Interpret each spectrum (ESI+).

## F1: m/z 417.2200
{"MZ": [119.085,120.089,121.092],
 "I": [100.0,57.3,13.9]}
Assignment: Tentative composition C23H33N2O3S+. This scan alone may not settle the call. Confidence 0.74. Retention 600 s.
Annotated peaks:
  119.085 C9H11+

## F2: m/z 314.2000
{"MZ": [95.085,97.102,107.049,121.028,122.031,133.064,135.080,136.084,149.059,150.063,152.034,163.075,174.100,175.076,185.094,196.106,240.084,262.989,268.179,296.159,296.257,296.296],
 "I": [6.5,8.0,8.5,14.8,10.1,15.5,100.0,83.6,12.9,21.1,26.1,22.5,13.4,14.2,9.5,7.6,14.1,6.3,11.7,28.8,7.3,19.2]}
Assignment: Small ions: 107.049 C7H7O+, 97.102 C7H13+, 95.085 C7H11+. Retention 586 s.

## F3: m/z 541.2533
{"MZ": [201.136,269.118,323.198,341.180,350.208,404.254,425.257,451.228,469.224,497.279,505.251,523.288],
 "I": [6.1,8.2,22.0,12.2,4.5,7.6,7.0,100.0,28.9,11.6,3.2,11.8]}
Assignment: Tentative composition C29H37N2O8+. Another ion of the same compound would help confirm this. Some main peaks are unassigned, so the spectrum may be mixed. Retention 594 s.

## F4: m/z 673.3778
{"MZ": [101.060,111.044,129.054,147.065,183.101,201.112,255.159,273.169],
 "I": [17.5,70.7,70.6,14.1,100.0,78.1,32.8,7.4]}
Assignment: Tentative composition C34H57O13+. Confidence 0.81. Retention 583 s.
Annotated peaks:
  101.060 C5H9O2+
  111.044 C6H7O2+
  129.054 C6H9O3+
  147.065 C6H11O4+
  183.101 C10H15O3+
  201.112 C10H17O4+
  255.159 C14H23O4+
  273.169 C14H25O5+

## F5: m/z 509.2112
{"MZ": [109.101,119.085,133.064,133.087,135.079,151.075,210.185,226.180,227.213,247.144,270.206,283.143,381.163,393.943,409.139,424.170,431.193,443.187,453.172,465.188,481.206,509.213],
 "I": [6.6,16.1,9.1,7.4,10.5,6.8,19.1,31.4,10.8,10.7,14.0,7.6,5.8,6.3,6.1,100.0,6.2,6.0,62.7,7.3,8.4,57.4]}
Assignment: Small ions: 119.085 C9H11+, 109.101 C8H13+. Retention 578 s.

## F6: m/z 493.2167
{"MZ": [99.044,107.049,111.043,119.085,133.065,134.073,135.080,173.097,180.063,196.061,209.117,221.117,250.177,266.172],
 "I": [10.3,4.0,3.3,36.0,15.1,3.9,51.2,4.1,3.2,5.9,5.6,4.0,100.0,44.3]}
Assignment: Small ions: 119.085 C9H11+, 99.044 C5H7O2+. Retention 609 s.

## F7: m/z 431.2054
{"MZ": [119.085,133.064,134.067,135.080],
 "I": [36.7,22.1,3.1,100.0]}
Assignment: Formula candidates: C24H31O7+ (score 0.81, explains 87%). Top candidate: [M+H]+ of C24H30O7. Assuming C24H31O7+: fragment formulas: 135.080 C9H11O+, 133.064 C9H9O+, 119.085 C9H11+. Retention 608 s.

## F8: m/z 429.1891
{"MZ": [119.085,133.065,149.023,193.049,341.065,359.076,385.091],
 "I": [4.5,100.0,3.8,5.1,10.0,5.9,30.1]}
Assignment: Likely formula C24H28O7 ([M+H]+, ion C24H29O7+). Confidence 0.71. Retention 576 s.
Annotated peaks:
  119.085 C9H11+
  133.065 C9H9O+
  193.049 C10H9O4+

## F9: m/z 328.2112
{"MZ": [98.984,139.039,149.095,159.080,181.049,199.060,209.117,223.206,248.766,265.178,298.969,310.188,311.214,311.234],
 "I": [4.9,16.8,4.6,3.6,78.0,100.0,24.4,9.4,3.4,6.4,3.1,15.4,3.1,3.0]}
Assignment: Likely formula C17H26O5 ([M+NH4]+, ion C17H30NO5+). Confidence 0.88. Retention 611 s.
Annotated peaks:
  139.039 C7H7O3+ loss of C10H23NO2
  199.060 C9H11O5+ loss of C8H19N
  209.117 C12H17O3+ loss of C5H13NO2
  223.206 C15H27O+ loss of C2H3NO4

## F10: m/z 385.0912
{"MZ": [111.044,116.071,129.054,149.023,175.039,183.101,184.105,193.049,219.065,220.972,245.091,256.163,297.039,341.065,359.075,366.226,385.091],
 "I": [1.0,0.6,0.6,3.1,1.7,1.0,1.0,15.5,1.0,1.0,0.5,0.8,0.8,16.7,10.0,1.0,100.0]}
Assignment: Tentative composition C20H17O8+. Confidence 0.87. Retention 573 s.
Annotated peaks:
  111.044 C6H7O2+
  149.023 C8H5O3+
  175.039 C10H7O3+
  193.049 C10H9O4+ loss of C10H8O4
  219.065 C12H11O4+ loss of C8H6O4
  297.039 C16H9O6+ loss of C4H8O2
  341.065 C18H13O7+ loss of C2H4O
  359.075 C18H15O8+ loss of C2H2
  385.091 precursor

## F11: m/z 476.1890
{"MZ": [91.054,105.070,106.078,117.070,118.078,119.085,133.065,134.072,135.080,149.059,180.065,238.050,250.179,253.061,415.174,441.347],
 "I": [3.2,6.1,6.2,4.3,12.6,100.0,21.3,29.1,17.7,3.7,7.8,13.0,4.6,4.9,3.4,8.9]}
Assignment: Formula candidates: C24H30NO9+ (score 0.43, explains 89%). Small ions: 135.080 C9H11O+, 119.085 C9H11+, 105.070 C8H9+. Retention 580 s.

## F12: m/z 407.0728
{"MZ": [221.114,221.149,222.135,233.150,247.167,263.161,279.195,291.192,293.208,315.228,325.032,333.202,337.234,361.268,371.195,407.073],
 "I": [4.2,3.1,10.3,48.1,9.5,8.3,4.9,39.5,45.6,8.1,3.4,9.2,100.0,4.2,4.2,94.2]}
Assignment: Tentative composition C20H16NaO8+. Another ion of the same compound would help confirm this. Some main peaks are unassigned, so the spectrum may be mixed. Retention 610 s.

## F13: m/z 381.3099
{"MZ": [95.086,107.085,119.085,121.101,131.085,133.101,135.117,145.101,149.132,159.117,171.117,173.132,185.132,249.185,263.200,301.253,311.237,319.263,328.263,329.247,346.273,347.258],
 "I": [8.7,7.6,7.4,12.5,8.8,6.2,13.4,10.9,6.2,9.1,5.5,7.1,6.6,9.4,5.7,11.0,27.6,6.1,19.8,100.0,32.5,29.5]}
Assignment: Formula candidates: C22H41N2O3+ (score 0.16, explains 72%). Precursor loses H2O + NH3 to 346.273. Small ions: 173.132 C13H17+, 171.117 C13H15+, 159.117 C12H15+, 149.132 C11H17+, 145.101 C11H13+, 135.117 C10H15+, 133.101 C10H13+, 131.085 C10H11+, 121.101 C9H13+, 119.085 C9H11+, 107.085 C8H11+, 95.086 C7H11+. Retention 577 s.

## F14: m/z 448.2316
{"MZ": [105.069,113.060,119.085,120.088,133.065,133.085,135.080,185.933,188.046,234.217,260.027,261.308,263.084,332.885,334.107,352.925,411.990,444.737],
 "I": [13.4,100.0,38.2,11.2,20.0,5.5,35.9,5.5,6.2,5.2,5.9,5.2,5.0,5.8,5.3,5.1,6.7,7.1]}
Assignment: Tentative composition C24H34NO7+. Confidence 0.61. Retention 603 s.
Annotated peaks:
  105.069 C8H9+
  113.060 C6H9O2+
  119.085 C9H11+
  133.065 C9H9O+
  135.080 C9H11O+

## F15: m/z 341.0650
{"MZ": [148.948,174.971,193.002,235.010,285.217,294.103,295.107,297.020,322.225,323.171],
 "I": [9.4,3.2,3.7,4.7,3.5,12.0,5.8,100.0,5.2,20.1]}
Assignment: The ion is C18H13O7+. This scan alone may not settle the call. Some main peaks are unassigned, so the spectrum may be mixed. Retention 609 s.

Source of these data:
Organism or sample type: Homo sapiens
Instrument: LTQ Orbitrap Velos
Preparation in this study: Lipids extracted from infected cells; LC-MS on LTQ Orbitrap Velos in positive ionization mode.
Treatment: icSARS-CoV delta ORF6 mutant infection
Dose: MOI 5
Strain: 2B4
Method: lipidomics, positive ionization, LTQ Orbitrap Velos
Time: 48 h post-infection
Material: cells
Project: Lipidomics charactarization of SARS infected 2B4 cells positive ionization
Tags: proteomics
